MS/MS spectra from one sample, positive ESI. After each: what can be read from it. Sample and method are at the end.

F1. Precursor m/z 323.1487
ms2 = [(95.050,29,"C6H7O+"),(107.086,36,"C8H11+"),(119.086,37,"C9H11+"),(133.101,36),(145.101,42),(157.101,38),(159.117,43,"C12H15+ loss of C5H8O6"),(161.096,30),(171.117,44,"C13H15+ loss of C4H8O6"),(175.112,37,"C12H15O+ loss of C5H8O5"),(185.132,30,"C14H17+ loss of C3H6O6"),(189.091,30,"C12H13O2+ loss of C5H10O4"),(189.127,33,"C13H17O+ loss of C4H6O5"),(199.112,35,"C14H15O+ loss of C3H8O5"),(203.107,42,"C13H15O2+ loss of C4H8O4"),(213.127,37,"C15H17O+ loss of C2H6O5"),(217.122,59,"C14H17O2+ loss of C3H6O4"),(231.138,61,"C15H19O2+ loss of C2H4O4"),(241.122,40,"C16H17O2+ loss of CH6O4"),(245.117,43,"C15H17O3+ loss of C2H6O3"),(259.133,84,"C16H19O3+ loss of CH2O2 + H2O"),(259.169,34),(277.144,59,"C16H21O4+ loss of CH2O2"),(287.128,61,"C17H19O4+ loss of 2 H2O"),(287.164,52),(305.138,100,"C17H21O5+ loss of H2O"),(305.175,69),(323.149,98,"C17H23O6+ precursor")]
Interpretation: C17H23O6+; most likely C17H22O6 as [M+H]+. No structure assigned. Elutes at 6.1 min.
Possible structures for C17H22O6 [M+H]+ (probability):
  CC1CCC23C4C(=O)OC2(OC2OC(=O)C4C2(C)C3(C)C)C1O: 8%
  Cochliospicin A, CCC1(C)C(=O)C2=C(C(=O)C13CC(O)C(=O)O3)C(C)C(C)OC2: 4%
  something else: 88%

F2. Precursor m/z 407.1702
ms2 = [(95.050,22,"C6H7O+"),(107.086,27,"C8H11+"),(109.065,25,"C7H9O+"),(119.086,24,"C9H11+"),(133.101,22),(149.096,22,"C10H13O+"),(157.101,25),(171.117,25,"C13H15+"),(173.096,27,"C12H13O+"),(199.111,22,"C14H15O+"),(241.122,27,"C16H17O2+ loss of C5H10O6"),(255.138,35),(269.153,27),(279.138,22),(283.133,28,"C18H19O3+ loss of C3H8O5"),(297.149,42,"C19H21O3+ loss of C2H6O5"),(315.159,28,"C19H23O4+ loss of C2H4O4"),(325.144,32,"C20H21O4+ loss of CH6O4"),(325.180,28),(329.139,26,"C19H21O5+ loss of C2H6O3"),(343.154,53,"C20H23O5+ loss of CH2O2 + H2O"),(343.191,30),(361.165,34,"C20H25O6+ loss of CH2O2"),(371.148,34),(371.187,33),(389.159,53),(389.198,37),(407.169,100,"C21H27O8+ precursor")]
Interpretation: C21H27O8+; most likely C21H26O8 as [M+H]+. No structure assigned. This scan alone may not settle the call. Elutes at 6.1 min.

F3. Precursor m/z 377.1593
ms2 = [(105.070,24,"C8H9+"),(109.065,20,"C7H9O+"),(119.086,22,"C9H11+"),(157.101,25),(171.117,22,"C13H15+"),(173.096,22,"C12H13O+"),(183.117,20,"C14H15+ loss of C6H10O7"),(201.091,19,"C13H13O2+ loss of C7H12O5"),(211.112,21,"C15H15O+ loss of C5H10O6"),(225.127,24,"C16H17O+ loss of C4H8O6"),(229.122,22,"C15H17O2+ loss of C5H8O5"),(243.138,20,"C16H19O2+ loss of C4H6O5"),(253.122,23,"C17H17O2+ loss of C3H8O5"),(257.117,21,"C16H17O3+ loss of C4H8O4"),(267.138,32,"C18H19O2+ loss of C2H6O5"),(271.133,29,"C17H19O3+ loss of C3H6O4"),(285.149,32,"C18H21O3+ loss of C2H4O4"),(295.133,23,"C19H19O3+ loss of CH6O4"),(299.128,25,"C18H19O4+ loss of C2H6O3"),(313.143,45,"C19H21O4+ loss of CH2O2 + H2O"),(313.180,23),(317.139,21,"C18H21O5+ loss of C2H4O2"),(331.154,44,"C19H23O5+ loss of CH2O2"),(341.138,28),(341.176,31),(359.149,53),(359.186,34),(377.159,100,"C20H25O7+ precursor")]
Interpretation: Composition C20H25O7+; not identified further. Elutes at 6.1 min.

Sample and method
Source given for the study: environmental samples
MS platform: Q Exactive
Preparation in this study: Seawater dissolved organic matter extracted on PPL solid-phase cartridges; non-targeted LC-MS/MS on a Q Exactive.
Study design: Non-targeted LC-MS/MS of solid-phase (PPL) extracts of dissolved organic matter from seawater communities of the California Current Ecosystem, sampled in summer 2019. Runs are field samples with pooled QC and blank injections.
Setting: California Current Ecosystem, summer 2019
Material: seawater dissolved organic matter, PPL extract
Extract: PPL solid-phase extraction
Data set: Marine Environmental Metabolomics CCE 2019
